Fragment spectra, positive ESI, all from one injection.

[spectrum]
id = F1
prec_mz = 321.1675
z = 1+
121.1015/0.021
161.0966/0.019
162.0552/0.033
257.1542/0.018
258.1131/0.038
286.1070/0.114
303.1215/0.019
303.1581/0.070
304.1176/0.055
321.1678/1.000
Likely formula C16H26O5 ([M+Na]+, ion C16H26NaO5+). Another ion of the same compound would help confirm this. It comes off at 5.6 min.
Peak formulas, by exact mass: 121.1015 C9H13+; 161.0966 C11H13O+; 303.1581 C16H24NaO4+; 321.1678 C16H26NaO5+ (precursor)

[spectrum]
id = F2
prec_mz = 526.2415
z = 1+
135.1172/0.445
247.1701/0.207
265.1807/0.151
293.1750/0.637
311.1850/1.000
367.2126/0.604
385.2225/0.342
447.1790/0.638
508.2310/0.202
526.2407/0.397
Mass differences fit H2O to 508.2310. Tentative formulas, best first: C27H37NNaO8+ (score 0.70, explains 95%). Top candidate: [M+Na]+ of C27H37NO8. Under C27H37NNaO8+: peaks explained: 508.2310 C27H35NNaO7+, 385.2225 C20H33O7+, 367.2126 C20H31O6+, 311.1850 C17H27O5+, 293.1750 C17H25O4+, 265.1807 C16H25O3+, 247.1701 C16H23O2+, 135.1172 C10H15+. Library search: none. It comes off at 5.7 min.

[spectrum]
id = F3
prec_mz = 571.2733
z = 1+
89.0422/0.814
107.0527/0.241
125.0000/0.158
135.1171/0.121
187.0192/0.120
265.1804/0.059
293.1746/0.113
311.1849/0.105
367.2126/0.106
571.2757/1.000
Low-mass fragments fit 135.1171 C10H15+. No formula scored well. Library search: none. It comes off at 5.7 min.

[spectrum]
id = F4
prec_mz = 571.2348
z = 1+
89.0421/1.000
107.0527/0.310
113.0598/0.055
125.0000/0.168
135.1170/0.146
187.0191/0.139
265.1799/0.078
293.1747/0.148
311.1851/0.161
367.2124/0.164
Low-mass fragments fit 135.1170 C10H15+, 113.0598 C6H9O2+. No formula scored well. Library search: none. It comes off at 5.7 min.

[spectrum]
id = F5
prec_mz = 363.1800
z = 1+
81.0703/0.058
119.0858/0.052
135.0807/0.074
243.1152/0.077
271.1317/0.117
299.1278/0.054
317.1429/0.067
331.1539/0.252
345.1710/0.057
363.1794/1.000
Likely formula C20H26O6 ([M+H]+, ion C20H27O6+). It comes off at 5.7 min.
Peak formulas, by exact mass: 81.0703 C6H9+; 119.0858 C9H11+; 135.0807 C9H11O+; 299.1278 C18H19O4+; 331.1539 C19H23O5+; 345.1710 C20H25O5+; 363.1794 C20H27O6+ (precursor)
Possible structures for C20H26O6 [M+H]+ (probability): 0.20 Enmein, C=C1C(=O)C23CC1CCC2C12COC(O)C1C(C)(C)C(O)CC2OC3=O; 0.06 Norcembrene 5, C=C(C)C1CC=C(C(=O)OC)CC(=O)CC2(C)CC(=O)C(CC(=O)C1)O2; 0.06 C=C(C)C1CCC=C(C(=O)OC)CC(=O)CC2(C)CC(=O)C(CC1=O)O2; 0.68 other

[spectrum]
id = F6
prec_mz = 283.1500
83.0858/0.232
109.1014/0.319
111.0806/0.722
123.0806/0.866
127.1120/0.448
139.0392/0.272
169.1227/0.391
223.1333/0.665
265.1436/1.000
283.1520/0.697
Low-mass fragments fit 169.1227 C10H17O2+, 127.1120 C8H15O+, 111.0806 C7H11O+, 109.1014 C8H13+, 83.0858 C6H11+. No formula scored well. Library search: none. It comes off at 5.8 min.

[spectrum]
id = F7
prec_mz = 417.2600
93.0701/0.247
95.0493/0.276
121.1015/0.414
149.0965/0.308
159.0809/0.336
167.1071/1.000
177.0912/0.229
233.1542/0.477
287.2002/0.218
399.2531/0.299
Low-mass fragments fit 167.1071 C10H15O2+, 149.0965 C10H13O+, 121.1015 C9H13+, 95.0493 C6H7O+, 93.0701 C7H9+. Tentative formulas, best first: C23H38NaO5+ (score 0.41, explains 91%). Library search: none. It comes off at 5.8 min.

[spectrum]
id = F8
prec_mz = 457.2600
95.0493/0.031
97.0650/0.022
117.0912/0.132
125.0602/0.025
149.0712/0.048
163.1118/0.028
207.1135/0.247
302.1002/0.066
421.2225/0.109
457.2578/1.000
Low-mass fragments fit 163.1118 C11H15O+, 125.0602 C7H9O2+, 117.0912 C6H13O2+, 97.0650 C6H9O+, 95.0493 C6H7O+. No formula scored well. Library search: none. It comes off at 5.8 min.

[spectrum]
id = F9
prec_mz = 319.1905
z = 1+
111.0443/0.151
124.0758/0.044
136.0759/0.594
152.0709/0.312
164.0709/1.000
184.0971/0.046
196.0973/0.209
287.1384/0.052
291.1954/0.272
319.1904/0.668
Ion formula C19H27O4+; adduct and structure open. This scan alone may not settle the call. Some main peaks are unassigned, so the spectrum may be mixed. It comes off at 5.8 min.

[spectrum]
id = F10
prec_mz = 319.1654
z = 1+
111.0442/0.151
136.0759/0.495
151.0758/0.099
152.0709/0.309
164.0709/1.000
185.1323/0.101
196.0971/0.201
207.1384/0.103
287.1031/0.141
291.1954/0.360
Low-mass fragments fit 152.0709 C8H10NO2+, 151.0758 C9H11O2+, 136.0759 C8H10NO+, 111.0442 C6H7O2+. No formula scored well. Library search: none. It comes off at 5.9 min.

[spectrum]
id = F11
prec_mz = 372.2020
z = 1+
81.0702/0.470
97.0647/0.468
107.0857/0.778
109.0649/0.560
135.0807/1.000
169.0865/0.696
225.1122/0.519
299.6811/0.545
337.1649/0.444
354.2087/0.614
Tentative composition C18H30NO7+. It comes off at 5.9 min.
Peak formulas, by exact mass: 81.0702 C6H9+; 97.0647 C6H9O+; 107.0857 C8H11+; 109.0649 C7H9O+; 135.0807 C9H11O+; 169.0865 C9H13O3+; 225.1122 C12H17O4+; 337.1649 C18H25O6+

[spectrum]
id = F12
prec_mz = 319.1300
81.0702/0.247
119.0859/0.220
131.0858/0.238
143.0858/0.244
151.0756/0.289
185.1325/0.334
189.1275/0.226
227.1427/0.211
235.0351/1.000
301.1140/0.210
Low-mass fragments fit 143.0858 C11H11+, 131.0858 C10H11+, 119.0859 C9H11+, 81.0702 C6H9+. No formula scored well. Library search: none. It comes off at 6.0 min.

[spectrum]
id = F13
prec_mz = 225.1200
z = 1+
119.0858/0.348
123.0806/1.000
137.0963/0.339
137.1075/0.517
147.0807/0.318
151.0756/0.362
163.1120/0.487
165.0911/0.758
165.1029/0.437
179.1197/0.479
Low-mass fragments fit 163.1120 C11H15O+. No formula scored well. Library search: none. It comes off at 6.0 min.

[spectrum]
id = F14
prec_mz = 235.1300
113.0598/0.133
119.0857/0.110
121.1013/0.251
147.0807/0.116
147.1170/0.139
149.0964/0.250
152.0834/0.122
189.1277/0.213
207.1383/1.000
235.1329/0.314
Low-mass fragments fit 121.1013 C9H13+, 113.0598 C6H9O2+. No formula scored well. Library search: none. It comes off at 6.1 min.

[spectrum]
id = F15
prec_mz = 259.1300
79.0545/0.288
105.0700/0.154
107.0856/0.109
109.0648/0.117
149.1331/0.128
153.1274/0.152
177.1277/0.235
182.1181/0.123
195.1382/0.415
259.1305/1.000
Tentative composition C14H20NaO3+. Another ion of the same compound would help confirm this. It comes off at 6.1 min.
Peak formulas, by exact mass: 79.0545 C6H7+; 105.0700 C8H9+; 107.0856 C8H11+; 109.0648 C7H9O+; 149.1331 C11H17+; 153.1274 C10H17O+; 177.1277 C12H17O+; 195.1382 C12H19O2+; 259.1305 C14H20NaO3+ (precursor)

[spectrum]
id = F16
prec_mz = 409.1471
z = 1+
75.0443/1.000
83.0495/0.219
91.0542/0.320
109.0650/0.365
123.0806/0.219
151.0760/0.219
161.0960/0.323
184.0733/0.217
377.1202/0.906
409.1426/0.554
Tentative composition C18H26NaO9+. It comes off at 6.1 min.
Peak formulas, by exact mass: 75.0443 C3H7O2+; 83.0495 C5H7O+; 91.0542 C7H7+; 109.0650 C7H9O+; 123.0806 C8H11O+; 151.0760 C9H11O2+; 161.0960 C11H13O+; 184.0733 C9H12O4+•; 377.1202 C17H22NaO8+; 409.1426 C18H26NaO9+ (precursor)

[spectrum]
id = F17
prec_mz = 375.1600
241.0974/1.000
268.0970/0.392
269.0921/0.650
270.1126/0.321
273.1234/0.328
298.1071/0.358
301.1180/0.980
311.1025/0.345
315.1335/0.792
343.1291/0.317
Reads as metal adduct ion. It comes off at 6.2 min.

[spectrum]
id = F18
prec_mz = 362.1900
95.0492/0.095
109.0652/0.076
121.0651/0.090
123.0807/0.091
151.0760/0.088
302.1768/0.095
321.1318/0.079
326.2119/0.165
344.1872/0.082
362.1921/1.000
Low-mass fragments fit 151.0760 C9H11O2+, 123.0807 C8H11O+, 121.0651 C8H9O+, 109.0652 C7H9O+, 95.0492 C6H7O+. No formula scored well. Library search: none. It comes off at 6.3 min.

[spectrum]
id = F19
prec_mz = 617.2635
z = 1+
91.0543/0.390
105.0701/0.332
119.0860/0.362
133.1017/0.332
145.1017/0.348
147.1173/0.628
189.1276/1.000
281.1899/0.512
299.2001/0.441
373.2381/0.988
Tentative formulas, best first: C25H45O17+ (score 0.68, explains 100%). Top candidate: [M+H]+ of C25H44O17. Under C25H45O17+: fragment formulas: 373.2381 C23H33O4+, 299.2001 C20H27O2+, 281.1899 C20H25O+, 189.1276 C13H17O+, 147.1173 C11H15+, 145.1017 C11H13+, 133.1017 C10H13+, 119.0860 C9H11+, 105.0701 C8H9+, 91.0543 C7H7+. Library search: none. It comes off at 6.3 min.

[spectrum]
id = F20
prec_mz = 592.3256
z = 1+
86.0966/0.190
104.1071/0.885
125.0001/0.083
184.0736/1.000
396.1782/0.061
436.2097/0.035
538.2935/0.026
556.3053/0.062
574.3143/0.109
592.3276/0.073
[M+H]+ of C28H50NO10P; a weak lead is 2-(prostaglandin H2)-glycero-3-phosphocholine, CCCCCC(O)C=CC1C2CC(OO2)C1CC=CCCCC(=O)OC(CO)COP(=O)([O-])OCC[N+](C)(C)C or something close to it. Class: Fatty Acyls. This scan alone may not settle the call. It comes off at 6.4 min.
Peak formulas, by exact mass: 86.0966 C5H12N+; 104.1071 C5H14NO+; 125.0001 C2H6O4P+; 184.0736 C5H15NO4P+; 396.1782 C16H31NO8P+; 556.3053 C28H47NO8P+; 574.3143 C28H49NO9P+; 592.3276 C28H51NO10P+ (precursor)
Possible structures for C28H50NO10P [M+H]+ (probability): 0.15 2-(prostaglandin H2)-glycero-3-phosphocholine, CCCCCC(O)C=CC1C2CC(OO2)C1CC=CCCCC(=O)OC(CO)COP(=O)([O-])OCC[N+](C)(C)C; 0.11 2-(prostaglandin E2)-glycero-3-phosphocholine, CCCCCC(O)C=CC1C(O)CC(=O)C1CC=CCCCC(=O)OC(CO)COP(=O)([O-])OCC[N+](C)(C)C; 0.74 other

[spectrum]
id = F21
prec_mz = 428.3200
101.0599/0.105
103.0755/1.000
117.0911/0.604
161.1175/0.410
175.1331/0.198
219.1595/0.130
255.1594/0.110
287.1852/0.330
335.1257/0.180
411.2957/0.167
Tentative formulas, best first: C24H46NO3S+ (score 0.74, explains 58%). Top candidate: [M+H]+ of C24H45NO3S. Under C24H46NO3S+: fragments: 175.1331 C9H19O3+, 161.1175 C8H17O3+, 117.0911 C6H13O2+, 103.0755 C5H11O2+, 101.0599 C5H9O2+. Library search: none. It comes off at 6.4 min.

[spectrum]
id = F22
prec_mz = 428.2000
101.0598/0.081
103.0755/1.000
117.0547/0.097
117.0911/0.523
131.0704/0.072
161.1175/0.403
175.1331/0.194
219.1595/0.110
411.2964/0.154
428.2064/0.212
Low-mass fragments fit 161.1175 C8H17O3+, 131.0704 C6H11O3+, 117.0911 C6H13O2+, 117.0547 C5H9O3+, 103.0755 C5H11O2+, 101.0598 C5H9O2+. No formula scored well. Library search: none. It comes off at 6.4 min.

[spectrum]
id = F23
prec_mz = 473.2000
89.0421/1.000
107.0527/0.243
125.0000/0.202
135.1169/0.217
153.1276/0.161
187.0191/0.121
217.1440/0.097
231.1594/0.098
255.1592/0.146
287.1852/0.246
Low-mass fragments fit 153.1276 C10H17O+, 135.1169 C10H15+. No formula scored well. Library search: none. It comes off at 6.5 min.

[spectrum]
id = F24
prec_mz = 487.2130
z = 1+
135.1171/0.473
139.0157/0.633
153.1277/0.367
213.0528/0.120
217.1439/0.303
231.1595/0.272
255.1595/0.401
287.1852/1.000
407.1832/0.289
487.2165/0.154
Low-mass fragments fit 153.1277 C10H17O+, 135.1171 C10H15+. Tentative formulas, best first: C25H36NaO6S+ (score 0.22, explains 100%). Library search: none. It comes off at 6.5 min.

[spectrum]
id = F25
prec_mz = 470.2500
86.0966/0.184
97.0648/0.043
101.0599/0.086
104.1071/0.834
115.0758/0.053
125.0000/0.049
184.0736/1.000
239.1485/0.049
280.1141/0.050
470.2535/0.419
A weak lead: LPC 12:1;O2, C20H40NO9P, [M+H]+. It comes off at 6.5 min.
Peak formulas, by exact mass: 86.0966 C5H12N+; 97.0648 C6H9O+; 101.0599 C5H9O2+; 104.1071 C5H14NO+; 115.0758 C6H11O2+; 125.0000 C2H6O4P+; 184.0736 C5H15NO4P+; 239.1485 C10H23O6+; 470.2535 C20H41NO9P+ (precursor)

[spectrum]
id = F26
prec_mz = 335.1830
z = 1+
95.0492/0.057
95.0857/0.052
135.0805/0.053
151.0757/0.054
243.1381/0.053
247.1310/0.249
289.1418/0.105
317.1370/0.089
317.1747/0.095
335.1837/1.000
Tentative composition C17H28NaO5+. It comes off at 6.5 min.
Peak formulas, by exact mass: 95.0492 C6H7O+; 95.0857 C7H11+; 135.0805 C9H11O+; 151.0757 C9H11O2+; 243.1381 C16H19O2+; 247.1310 C13H20NaO3+; 289.1418 C15H22NaO4+; 335.1837 C17H28NaO5+ (precursor)

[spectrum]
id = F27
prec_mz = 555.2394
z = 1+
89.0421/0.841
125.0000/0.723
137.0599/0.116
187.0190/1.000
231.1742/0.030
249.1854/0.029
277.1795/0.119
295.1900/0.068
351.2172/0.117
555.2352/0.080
Tentative formulas, best first: C26H44KO8S+ (score 0.11, explains 98%). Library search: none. It comes off at 6.6 min.

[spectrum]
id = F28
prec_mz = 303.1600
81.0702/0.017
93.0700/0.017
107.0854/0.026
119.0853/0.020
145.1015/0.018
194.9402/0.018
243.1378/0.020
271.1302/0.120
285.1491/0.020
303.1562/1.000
Mass differences fit H2O to 285.1491, C2H4O2 to 243.1378. Low-mass fragments fit 145.1015 C11H13+, 119.0853 C9H11+, 107.0854 C8H11+, 93.0700 C7H9+, 81.0702 C6H9+. No formula scored well. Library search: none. It comes off at 6.6 min.

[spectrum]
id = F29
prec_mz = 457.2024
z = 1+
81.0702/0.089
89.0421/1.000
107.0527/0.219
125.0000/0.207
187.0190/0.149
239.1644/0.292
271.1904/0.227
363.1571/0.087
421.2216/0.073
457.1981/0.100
Low-mass fragments fit 81.0702 C6H9+. Tentative formulas, best first: C24H34NaO5S+ (score 0.19, explains 96%). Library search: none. It comes off at 6.6 min.

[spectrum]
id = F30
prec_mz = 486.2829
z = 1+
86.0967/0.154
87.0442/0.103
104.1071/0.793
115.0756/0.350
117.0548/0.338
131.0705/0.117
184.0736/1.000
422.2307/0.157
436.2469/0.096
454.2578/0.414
Tentative composition C21H45NO9P+. It comes off at 6.6 min.
Peak formulas, by exact mass: 86.0967 C5H12N+; 87.0442 C4H7O2+; 104.1071 C5H14NO+; 115.0756 C6H11O2+; 117.0548 C5H9O3+; 131.0705 C6H11O3+; 184.0736 C5H15NO4P+; 422.2307 C19H37NO7P+; 436.2469 C20H39NO7P+; 454.2578 C20H41NO8P+

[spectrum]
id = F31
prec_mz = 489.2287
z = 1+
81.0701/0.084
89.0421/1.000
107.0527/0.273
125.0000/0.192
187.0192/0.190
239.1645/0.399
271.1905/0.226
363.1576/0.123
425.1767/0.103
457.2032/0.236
Mass differences fit CH4O to 457.2032. Low-mass fragments fit 81.0701 C6H9+. Tentative formulas, best first: C25H38NaO6S+ (score 0.26, explains 95%). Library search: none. It comes off at 6.6 min.

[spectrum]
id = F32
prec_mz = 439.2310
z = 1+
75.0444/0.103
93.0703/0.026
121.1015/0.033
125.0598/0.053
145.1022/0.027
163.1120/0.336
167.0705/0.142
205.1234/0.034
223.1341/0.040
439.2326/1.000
Tentatively OCCOCCOCCOCCOCCOCCOCCOCc1ccccc1 (C21H36O8, [M+Na]+). Another ion of the same compound would help confirm this. It comes off at 6.7 min.
Peak formulas, by exact mass: 75.0444 C3H7O2+; 93.0703 C7H9+; 121.1015 C9H13+; 125.0598 C7H9O2+; 145.1022 C11H13+; 163.1120 C11H15O+; 167.0705 C9H11O3+; 205.1234 C13H17O2+; 223.1341 C13H19O3+; 439.2326 C21H36NaO8+ (precursor)

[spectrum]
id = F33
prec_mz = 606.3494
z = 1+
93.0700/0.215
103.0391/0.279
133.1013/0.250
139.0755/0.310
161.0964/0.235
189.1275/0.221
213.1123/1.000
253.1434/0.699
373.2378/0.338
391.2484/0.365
Low-mass fragments fit 133.1013 C10H13+, 103.0391 C4H7O3+, 93.0700 C7H9+. No formula scored well. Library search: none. It comes off at 6.7 min.

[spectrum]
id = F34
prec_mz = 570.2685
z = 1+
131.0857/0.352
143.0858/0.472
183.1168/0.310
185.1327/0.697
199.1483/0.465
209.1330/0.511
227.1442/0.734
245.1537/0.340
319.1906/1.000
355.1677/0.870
Low-mass fragments fit 143.0858 C11H11+, 131.0857 C10H11+. No formula scored well. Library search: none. It comes off at 6.7 min.

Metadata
Source: Pseudo-nitzschia delicatissima
Mass spectrometer: Q-Exactive
Extract: unfiltered
Material: culture dissolved organic matter
Study: Pseudonitzschia Metabolomes
Keywords: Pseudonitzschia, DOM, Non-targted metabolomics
